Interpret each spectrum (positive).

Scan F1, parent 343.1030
- Top (>50%): 181.0497 [C9H9O4+ (C6H10O5 lost)]
- High (15-50%): 105.0336 [C7H5O+] / 163.0764 [C10H11O2+ (C5H8O7 lost)]
- Mid (4-15%): 140.0469 / 153.0549 [C8H9O3+ (C7H10O6 lost)] / 171.0675 [C8H11O4+ (C7H8O5 lost)] / 182.0543 / 341.1948
- Low (<4%): 106.0378 / 123.0464 / 123.0848 / 155.0665 / 164.0772 / 167.0706
Interpretation: [M+H-H2O]+ of C15H20O10; a weak lead is COc1cc(C(=O)OCC2OC(O)C(O)C(O)C2O)cc(OC)c1O or something close to it. Retention 3.3 min.
Candidates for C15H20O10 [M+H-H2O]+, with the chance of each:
- COc1cc(C(=O)OCC2OC(O)C(O)C(O)C2O)cc(OC)c1O (30%)
- Benzoic acid + 1O, 2MeO, O-Hex, COc1cc(C(=O)OC2OC(CO)C(O)C(O)C2O)cc(OC)c1O (8%)
- COc1cc(C(=O)OC2C(O)OC(CO)C(O)C2O)cc(OC)c1O (5%)
- COc1cc(C(=O)OC2C(O)C(O)OC(CO)C2O)cc(OC)c1O (in silico) (4%)
- something else (53%)

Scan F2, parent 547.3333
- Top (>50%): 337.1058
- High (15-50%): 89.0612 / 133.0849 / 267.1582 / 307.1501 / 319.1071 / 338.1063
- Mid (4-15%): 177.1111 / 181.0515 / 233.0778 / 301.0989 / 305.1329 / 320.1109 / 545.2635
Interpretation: The ion is C24H51O13+. This scan alone may not settle the call. Some main peaks are unassigned, so the spectrum may be mixed. Retention 3.3 min.

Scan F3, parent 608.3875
- Top (>50%): 133.0857 [C6H13O3+] / 267.1570 [C15H23O4+]
- High (15-50%): 89.0608 [C4H9O2+] / 177.1128 [C8H17O4+] / 591.3611 [C26H55O14+ (NH3 lost)]
- Mid (4-15%): 134.0897 / 175.0984 [C8H15O4+] / 221.1396 [C10H21O5+] / 265.1616 [C19H21O+] / 268.1629 / 337.1047 / 365.1401 / 592.3632 / 608.3889 [C26H58NO14+ (precursor)]
Interpretation: Likely HO-PEG13-OH, OCCOCCOCCOCCOCCOCCOCCOCCOCCOCCOCCOCCOCCO (C26H54O14, [M+NH4]+). Retention 3.4 min.
Candidates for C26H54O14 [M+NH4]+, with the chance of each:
- HO-PEG13-OH, OCCOCCOCCOCCOCCOCCOCCOCCOCCOCCOCCOCCOCCO (72%)
- something else (28%)

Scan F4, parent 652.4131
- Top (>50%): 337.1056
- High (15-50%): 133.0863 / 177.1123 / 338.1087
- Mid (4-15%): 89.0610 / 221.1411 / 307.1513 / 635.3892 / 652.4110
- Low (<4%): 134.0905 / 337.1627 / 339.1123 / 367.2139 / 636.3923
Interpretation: Tentative composition C28H62NO15+. Retention 3.5 min.

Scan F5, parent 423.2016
- Top (>50%): 167.0705 [C9H11O3+]
- High (15-50%): 233.0764 / 383.1657 / 423.2028 [C22H31O8+ (precursor)]
- Mid (4-15%): 163.0747 [C10H11O2+] / 168.0747 / 193.0855 [C11H13O3+] / 218.0917 / 237.1096 / 251.0874 / 355.1728 [C18H27O7+ (C4H4O lost)] / 405.1880 [C22H29O7+ (H2O lost)] / 421.1835 / 421.2180
Interpretation: Tentatively 5,5'-Dimethoxysecoisolariciresinol, COc1cc(CC(CO)C(CO)Cc2cc(OC)c(O)c(OC)c2)cc(OC)c1O (C22H30O8, [M+H]+). This scan alone may not settle the call. Retention 3.5 min.
Candidates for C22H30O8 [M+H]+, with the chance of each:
- 5,5'-Dimethoxysecoisolariciresinol, COc1cc(CC(CO)C(CO)Cc2cc(OC)c(O)c(OC)c2)cc(OC)c1O (53%)
- COc1cc(CC(O)C(O)CC(O)CCc2cc(OC)c(O)c(OC)c2)ccc1O (3%)
- something else (44%)

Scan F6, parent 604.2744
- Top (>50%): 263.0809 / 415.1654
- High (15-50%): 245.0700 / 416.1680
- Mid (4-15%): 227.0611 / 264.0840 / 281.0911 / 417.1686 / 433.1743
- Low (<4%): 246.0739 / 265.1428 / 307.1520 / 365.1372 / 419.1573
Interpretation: C30H39N5NaO7+; most likely C30H39N5O7 as [M+Na]+. No structure assigned. This ion alone may not settle the call. Retention 3.5 min.

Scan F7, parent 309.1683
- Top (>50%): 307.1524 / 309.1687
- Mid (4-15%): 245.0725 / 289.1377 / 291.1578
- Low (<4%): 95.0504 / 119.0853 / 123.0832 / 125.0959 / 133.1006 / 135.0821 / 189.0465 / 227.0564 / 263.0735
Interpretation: C15H26NaO5+; most likely C15H26O5 as [M+Na]+. No structure assigned. Retention 3.6 min.

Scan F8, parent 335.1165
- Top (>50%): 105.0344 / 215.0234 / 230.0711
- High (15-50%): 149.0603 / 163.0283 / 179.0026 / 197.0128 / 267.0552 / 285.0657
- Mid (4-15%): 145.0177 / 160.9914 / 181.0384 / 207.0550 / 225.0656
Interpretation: Reads as metal adduct ion. Retention 3.7 min.

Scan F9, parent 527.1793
- Top (>50%): 181.0504 [C9H9O4+]
- High (15-50%): 185.0816 [C9H13O4+]
- Mid (4-15%): 153.0555 [C8H9O3+] / 182.0542 / 199.0618 [C9H11O5+] / 325.0941 [C15H17O8+]
- Low (<4%): 125.0593 / 140.0466 / 154.0613 / 155.0707 / 183.0546 / 186.0844 / 319.1516 / 343.1043
Interpretation: [M+H]+ of C24H30O13; a weak lead is COc1cc(C(=O)OCC2OC(Oc3cc(OC)c(OC)c(OC)c3)C(O)C(O)C2O)cc(OC)c1O or something close to it. Class: Tannins. Retention 3.7 min.
Candidates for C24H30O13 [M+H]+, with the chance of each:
- COc1cc(C(=O)OCC2OC(Oc3cc(OC)c(OC)c(OC)c3)C(O)C(O)C2O)cc(OC)c1O (12%)
- COc1cc(OC)c(OC2OC(COC(=O)c3cc(OC)c(O)c(OC)c3)C(O)C(O)C2O)c(OC)c1 (in silico) (4%)
- something else (84%)

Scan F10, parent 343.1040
- Top (>50%): 105.0345 [C7H5O+] / 163.0765 [C10H11O2+ (C5H8O7 lost)] / 181.0516 [C9H9O4+ (C6H10O5 lost)]
- High (15-50%): 149.0604 [C9H9O2+ (C6H10O7 lost)] / 283.0250
- Mid (4-15%): 140.0482 / 150.9845 / 153.0552 [C8H9O3+ (C7H10O6 lost)] / 164.0797 / 182.0544 / 195.0128 [C5H7O8+ (C10H12O lost)] / 238.0594 / 239.0018 / 265.0142
Interpretation: [M+H-H2O]+ of C15H20O10; a weak lead is COc1cc(C(=O)OCC2OC(O)C(O)C(O)C2O)cc(OC)c1O or something close to it. This scan alone may not settle the call. Retention 3.7 min.
Candidates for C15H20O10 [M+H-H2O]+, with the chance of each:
- COc1cc(C(=O)OCC2OC(O)C(O)C(O)C2O)cc(OC)c1O (24%)
- Benzoic acid + 1O, 2MeO, O-Hex, COc1cc(C(=O)OC2OC(CO)C(O)C(O)C2O)cc(OC)c1O (7%)
- COc1cc(C(=O)OC2C(O)OC(CO)C(O)C2O)cc(OC)c1O (4%)
- COc1cc(C(=O)OC2C(O)C(O)OC(CO)C2O)cc(OC)c1O (in silico) (3%)
- something else (62%)

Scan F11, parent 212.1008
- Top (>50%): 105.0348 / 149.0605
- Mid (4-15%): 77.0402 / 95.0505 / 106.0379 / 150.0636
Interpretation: Likely 2-(2-Hydroxyethoxy)ethyl benzoate, O=C(OCCOCCO)c1ccccc1 (C11H14O4, [M+H]+). Class: Benzene and substituted derivatives. The selected precursor is its M+1 isotope peak. Retention 3.7 min.

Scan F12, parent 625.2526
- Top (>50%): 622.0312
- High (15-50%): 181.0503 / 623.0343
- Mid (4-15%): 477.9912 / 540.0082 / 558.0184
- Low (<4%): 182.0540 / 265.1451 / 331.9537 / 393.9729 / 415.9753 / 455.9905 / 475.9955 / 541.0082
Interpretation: Tentative composition C30H41O14+. This scan alone may not settle the call. Some main peaks are unassigned, so the spectrum may be mixed. Retention 3.8 min.

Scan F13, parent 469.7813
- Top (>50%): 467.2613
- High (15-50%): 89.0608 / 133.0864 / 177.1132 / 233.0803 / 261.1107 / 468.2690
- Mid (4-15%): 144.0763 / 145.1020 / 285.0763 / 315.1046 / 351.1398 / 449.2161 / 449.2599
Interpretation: Fragments with one fitting formula: 89.0608 C4H9O2+. Commonly read as 89.0608 (polyethylene glycol unit), though other structures fit. Retention 3.8 min.

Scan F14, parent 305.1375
- Top (>50%): 305.1368 [C15H22NaO5+ (precursor)]
- Mid (4-15%): 123.0814 [C8H11O+ (C7H11NaO4 lost)] / 135.0793 / 149.0970 [C10H13O+ (C5H9NaO4 lost)] / 171.1190 [C13H15+ (C2H7NaO5 lost)] / 197.0146 / 215.0215
- Low (<4%): 105.0723 / 133.1028 [C10H13+ (C5H9NaO5 lost)] / 143.0873 [C11H11+ (C4H11NaO5 lost)] / 245.0898 / 303.1168
Interpretation: Tentative composition C15H22NaO5+. This scan alone may not settle the call. Retention 3.8 min.

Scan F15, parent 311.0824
- Top (>50%): 156.0778 [C6H10N3O2+ (C6H5NO2S lost)]
- High (15-50%): 92.0507 [C6H6N+] / 108.0453 [C6H6NO+] / 156.0123 [C6H6NO2S+ (C6H9N3O2 lost)] / 311.0820 [C12H15N4O4S+ (precursor)]
- Mid (4-15%): 127.0507 [C5H7N2O2+ (C7H8N2O2S lost)] / 149.0599 [C9H9O2+ (C3H6N4O2S lost)] / 154.0620 [C6H8N3O2+ (C6H7NO2S lost)] / 155.0693 / 157.0808 / 173.0594 / 218.0236 [C6H8N3O4S+ (C6H7N lost)] / 230.0811 / 245.1049 [C12H13N4O2+ (H2O2S lost)]
Interpretation: Likely Sulfadimethoxine, COc1cc(NS(=O)(=O)c2ccc(N)cc2)nc(OC)n1 (C12H14N4O4S, [M+H]+). Class: Benzene and substituted derivatives. Retention 3.9 min.
Candidates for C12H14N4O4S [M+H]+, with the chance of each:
- Sulfadimethoxine, COc1cc(NS(=O)(=O)c2ccc(N)cc2)nc(OC)n1 (79%)
- sulphamoprine, COc1cc(OC)nc(NS(=O)(=O)c2ccc(N)cc2)n1 (9%)
- Sulfadoxine, COc1ncnc(NS(=O)(=O)c2ccc(N)cc2)c1OC (5%)
- something else (7%)

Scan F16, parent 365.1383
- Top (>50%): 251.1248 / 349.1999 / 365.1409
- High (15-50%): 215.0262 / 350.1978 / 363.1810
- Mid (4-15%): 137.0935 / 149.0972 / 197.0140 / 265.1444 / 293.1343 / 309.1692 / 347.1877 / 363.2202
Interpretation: The ion is C20H22NaO5+. This ion alone may not settle the call. Retention 3.9 min.

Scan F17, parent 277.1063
- Top (>50%): 277.1054 [C15H17O5+ (precursor)]
- High (15-50%): 211.0766 [C14H11O2+ (CH6O3 lost)] / 225.0951 / 237.0927
- Mid (4-15%): 103.0545 [C8H7+ (C7H10O5 lost)] / 105.0343 [C7H5O+ (C8H12O4 lost)] / 107.0467 / 115.0550 [C9H7+ (C6H10O5 lost)] / 116.0622 / 123.0458 [C7H7O2+ (C8H10O3 lost)] / 133.0651 [C9H9O+ (C6H8O4 lost)] / 199.0755 [C13H11O2+ (C2H6O3 lost)] / 212.0800 / 223.0785
Interpretation: Tentative composition C15H17O5+. Retention 3.9 min.

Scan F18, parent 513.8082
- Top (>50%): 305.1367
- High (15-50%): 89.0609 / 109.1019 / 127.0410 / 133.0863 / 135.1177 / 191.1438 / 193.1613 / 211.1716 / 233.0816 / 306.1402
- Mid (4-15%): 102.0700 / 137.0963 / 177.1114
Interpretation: Fragments with one fitting formula: 135.1177 C10H15+, 109.1019 C8H13+, 89.0609 C4H9O2+. Commonly read as 89.0609 (polyethylene glycol unit), though other structures fit. Retention 3.9 min.

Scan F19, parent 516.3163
- Top (>50%): 305.1368
- High (15-50%): 89.0614 [C4H9O2+] / 133.0870 [C6H13O3+] / 135.1184 [C10H15+] / 137.0971 [C9H13O+] / 177.1142 [C8H17O4+] / 191.1437 [C13H19O+] / 193.1590 [C13H21O+] / 211.1718 [C13H23O2+]
- Mid (4-15%): 102.0690 / 109.1008 [C8H13+] / 145.0500 [C6H9O4+] / 233.0824 [C13H13O4+] / 306.1405
Interpretation: Tentative composition C26H46NO9+. This scan alone may not settle the call. Retention 3.9 min.

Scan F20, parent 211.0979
- Top (>50%): 105.0350 [C7H5O+ benzoyl]
- High (15-50%): 149.0610 [C9H9O2+ (C2H6O2 lost)]
- Mid (4-15%): 77.0404 [C6H5+ phenyl] / 95.0503 [C6H7O+ (C5H8O3 lost)] / 106.0373
- Low (<4%): 93.0700 / 107.0422 / 107.0873 / 150.0596
Interpretation: Likely 2-(2-Hydroxyethoxy)ethyl benzoate, O=C(OCCOCCO)c1ccccc1 (C11H14O4, [M+H]+). Class: Benzene and substituted derivatives. Retention 4.1 min.
Candidates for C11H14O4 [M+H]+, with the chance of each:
- 2-(2-Hydroxyethoxy)ethyl benzoate, O=C(OCCOCCO)c1ccccc1 (75%)
- something else (25%)

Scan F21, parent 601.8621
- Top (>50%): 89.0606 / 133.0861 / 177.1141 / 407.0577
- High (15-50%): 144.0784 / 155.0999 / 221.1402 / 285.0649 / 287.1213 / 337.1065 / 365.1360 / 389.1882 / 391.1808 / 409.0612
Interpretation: Fragments with one fitting formula: 89.0606 C4H9O2+. Commonly read as 89.0606 (polyethylene glycol unit), though other structures fit. Retention 4.1 min.

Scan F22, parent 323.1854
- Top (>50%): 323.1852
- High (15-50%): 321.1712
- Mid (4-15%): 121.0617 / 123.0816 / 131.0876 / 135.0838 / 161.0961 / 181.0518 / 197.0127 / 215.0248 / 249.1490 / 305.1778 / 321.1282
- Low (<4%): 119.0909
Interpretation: The ion is C16H28NaO5+. This scan alone may not settle the call. Retention 4.1 min.

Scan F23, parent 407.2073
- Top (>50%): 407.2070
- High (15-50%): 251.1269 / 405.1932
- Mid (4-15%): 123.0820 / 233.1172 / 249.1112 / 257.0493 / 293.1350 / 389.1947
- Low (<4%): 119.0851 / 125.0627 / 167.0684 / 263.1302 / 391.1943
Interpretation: Tentative composition C22H31O7+. This scan alone may not settle the call. Retention 4.1 min.

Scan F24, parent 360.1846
- Top (>50%): 105.0342 [C7H5O+] / 163.0756 [C10H11O2+ (C10H15NO3 lost)]
- Mid (4-15%): 77.0400 [C6H5+] / 105.0728 / 109.0639 [C7H9O+] / 119.0874 [C9H11+] / 123.0793 [C8H11O+] / 125.0949 [C8H13O+] / 135.0455 [C8H7O2+] / 143.0812 / 147.0858 / 149.0602 [C9H9O2+] / 164.0818 / 247.0851
Interpretation: Tentatively Di(propylene glycol) dibenzoate, CC(COCC(C)OC(=O)c1ccccc1)OC(=O)c1ccccc1 (C20H22O5, [M+NH4]+). Class: Benzene and substituted derivatives. Retention 4.2 min.
Candidates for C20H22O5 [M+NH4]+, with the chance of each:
- Di(propylene glycol) dibenzoate, CC(COCC(C)OC(=O)c1ccccc1)OC(=O)c1ccccc1 (60%)
- 2-(2-benzoyloxypropoxy)propyl benzoate, CC(COC(=O)c1ccccc1)OCC(C)OC(=O)c1ccccc1 (14%)
- 2-(1-benzoyloxypropan-2-yloxy)propyl benzoate, CC(COC(=O)c1ccccc1)OC(C)COC(=O)c1ccccc1 (6%)
- 3-(3-benzoyloxypropoxy)propyl benzoate, O=C(OCCCOCCCOC(=O)c1ccccc1)c1ccccc1 (4%)
- something else (16%)

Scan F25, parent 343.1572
- Top (>50%): 105.0351 [C7H5O+] / 163.0768 [C10H11O2+ (C10H12O3 lost)]
- Mid (4-15%): 99.0815 [C6H11O+] / 106.0369 / 107.0882 / 123.0823 [C8H11O+] / 133.1032 [C10H13+] / 135.0814 [C9H11O+] / 147.1176 [C11H15+ (C9H8O5 lost)] / 151.1146 / 153.0919 [C9H13O2+ (C11H10O3 lost)] / 155.1081 [C9H15O2+ (C11H8O3 lost)] / 164.0799 / 167.1097
Interpretation: [M+H]+ of C20H22O5; a weak lead is Di(propylene glycol) dibenzoate, CC(COCC(C)OC(=O)c1ccccc1)OC(=O)c1ccccc1 or something close to it. This scan alone may not settle the call. Retention 4.3 min.
Candidates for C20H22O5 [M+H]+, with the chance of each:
- Di(propylene glycol) dibenzoate, CC(COCC(C)OC(=O)c1ccccc1)OC(=O)c1ccccc1 (39%)
- 2-(2-benzoyloxypropoxy)propyl benzoate, CC(COC(=O)c1ccccc1)OCC(C)OC(=O)c1ccccc1 (22%)
- 3-(3-benzoyloxypropoxy)propyl benzoate, O=C(OCCCOCCCOC(=O)c1ccccc1)c1ccccc1 (12%)
- 3-(2-benzoyloxypropoxy)propyl benzoate, CC(COCCCOC(=O)c1ccccc1)OC(=O)c1ccccc1 (3%)
- something else (24%)

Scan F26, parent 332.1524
- Top (>50%): 149.0608 [C9H9O2+ (C9H13NO3 lost)]
- High (15-50%): 105.0349 [C7H5O+ benzoyl]
- Mid (4-15%): 150.0636
- Low (<4%): 95.0869 / 106.0424 / 125.0614 / 125.0969 / 127.1109 / 163.1143 / 191.1104 / 209.1180 / 299.0960
Interpretation: Likely Diethylene glycol dibenzoate, O=C(OCCOCCOC(=O)c1ccccc1)c1ccccc1 (C18H18O5, [M+NH4]+). Class: Benzene and substituted derivatives. This scan alone may not settle the call. Retention 4.3 min.
Candidates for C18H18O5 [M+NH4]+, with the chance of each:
- Diethylene glycol dibenzoate, O=C(OCCOCCOC(=O)c1ccccc1)c1ccccc1 (80%)
- something else (20%)

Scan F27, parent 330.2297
- Top (>50%): 149.0606 [C9H9O2+ (C8H23NO3 lost)]
- High (15-50%): 105.0347 [C7H5O+]
- Mid (4-15%): 125.0610 [C7H9O2+] / 150.0642 / 209.1186
- Low (<4%): 107.0874 / 121.1031 / 127.1113 / 155.1096 / 181.1257 / 191.1044 / 210.1208 / 277.1793 / 295.1970
Interpretation: C17H32NO5+; most likely C17H28O5 as [M+NH4]+. No structure assigned. This scan alone may not settle the call. Retention 4.3 min.

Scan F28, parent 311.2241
- Top (>50%): 149.0605 [C9H9O2+ (C9H22O2 lost)]
- High (15-50%): 105.0342 [C7H5O+]
- Mid (4-15%): 95.0881 / 107.0848 [C8H11+] / 121.1030 [C9H13+ (C9H18O4 lost)] / 123.0784 / 125.0604 [C7H9O2+ (C11H22O2 lost)] / 125.0978 [C8H13O+ (C10H18O3 lost)] / 127.1127 [C8H15O+ (C10H16O3 lost)] / 131.0856 [C10H11+ (C8H20O4 lost)] / 135.0804 [C9H11O+ (C9H20O3 lost)] / 171.1181 [C13H15+ (C5H16O4 lost)] / 211.0769 / 309.1714
Interpretation: Tentative composition C18H31O4+. Retention 4.4 min.

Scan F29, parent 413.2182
- Top (>50%): 413.2180 [C21H33O8+ (precursor)]
- High (15-50%): 149.0983 [C10H13O+] / 291.1205 / 351.1448 [C18H23O7+ (C3H10O lost)]
- Mid (4-15%): 119.0842 [C9H11+] / 125.0967 [C8H13O+] / 137.0989 / 143.1063 [C8H15O2+] / 149.0615 [C9H9O2+] / 153.0900 [C9H13O2+] / 163.0776 / 209.1243 / 411.1677 / 411.2035
Interpretation: Tentative composition C21H33O8+. This scan alone may not settle the call. Retention 4.4 min.

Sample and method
Source: Homo sapiens
Acquired on: maXis
Preparation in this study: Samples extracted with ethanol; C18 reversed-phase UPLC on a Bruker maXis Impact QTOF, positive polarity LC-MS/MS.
Material: skin swab
Method: C18 RP-UPLC maXis Impact positive mode
Clinical group: healthy late preterm infant
